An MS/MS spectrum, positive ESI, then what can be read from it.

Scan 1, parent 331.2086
58.065 (1, C3H8N+), 91.054 (4, C7H7+), 113.059 (1, C6H9O2+), 119.085 (1, C9H11+), 124.087 (1, C6H10N3+), 149.060 (2, C9H9O2+ (C4H18N6O2 lost)), 165.113 (1, C8H13N4+ (C5H14N2O4 lost)), 240.269 (2), 291.204 (1), 331.208 (100, C13H27N6O4+ precursor)
Call: Ion formula probably C13H27N6O4+. This spectrum alone may not be enough to confirm it. Retention 12.0 min.

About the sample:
Source given for the study: built environment
Instrument: Q Exactive
Study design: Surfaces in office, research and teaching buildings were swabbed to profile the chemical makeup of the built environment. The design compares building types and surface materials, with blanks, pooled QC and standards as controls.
Method: C18 positive ESI Q Exactive Plus
Extract: 50% ethanol
Setting: office building
Surface location: floor_addIfOfficeOrLab
Material: vinyl surface swab
Dataset: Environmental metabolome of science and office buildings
Tags: built environment
